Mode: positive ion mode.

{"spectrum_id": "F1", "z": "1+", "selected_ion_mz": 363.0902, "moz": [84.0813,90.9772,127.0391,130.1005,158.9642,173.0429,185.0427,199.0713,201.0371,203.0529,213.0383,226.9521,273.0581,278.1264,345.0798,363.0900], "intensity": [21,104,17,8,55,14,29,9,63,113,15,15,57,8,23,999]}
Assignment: Mass differences fit H2O to 345.0798, C6H10O5 to 201.0371. By mass alone: 127.0391 C6H7O3+, 84.0813 C5H10N+. No confident formula. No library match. Eluted at 0.5 min.

{"spectrum_id": "F2", "z": "1+", "selected_ion_mz": 479.3484, "moz": [149.0969,237.1613,293.2219,307.2391,319.2380,379.1938,397.2060,415.2162,433.2274,443.3296,451.2372,461.3381,461.4079,469.2479,479.3486], "intensity": [11,32,23,16,18,16,91,152,104,90,152,999,13,28,369], "annotation": ["","","","","","","","","","C27H43N2O3+","","C27H45N2O4+","","","C27H47N2O5+ precursor"]}
Assignment: Best ion formula, uncertain: C27H47N2O5+. Eluted at 7.0 min.

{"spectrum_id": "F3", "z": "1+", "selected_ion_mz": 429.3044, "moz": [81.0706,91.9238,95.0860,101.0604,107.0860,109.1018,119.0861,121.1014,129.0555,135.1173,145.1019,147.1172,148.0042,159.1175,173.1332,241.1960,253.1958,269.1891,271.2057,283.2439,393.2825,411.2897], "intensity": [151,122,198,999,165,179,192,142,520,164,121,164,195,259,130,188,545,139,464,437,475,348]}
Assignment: Best ion formula, uncertain: C23H42NO6+. The selected precursor is its M+1 isotope peak. Eluted at 7.0 min.

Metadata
Organism or sample type: Mus musculus
MS platform: Q Exactive
Study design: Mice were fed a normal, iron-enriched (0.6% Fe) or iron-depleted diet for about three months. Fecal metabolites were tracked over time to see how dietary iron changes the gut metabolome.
Material: feces
Extract: methanol-water (4:1)
Method: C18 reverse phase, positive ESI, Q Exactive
Health: healthy
Treatment: iron-enriched diet (0.6% Fe)
Time: day 96
Data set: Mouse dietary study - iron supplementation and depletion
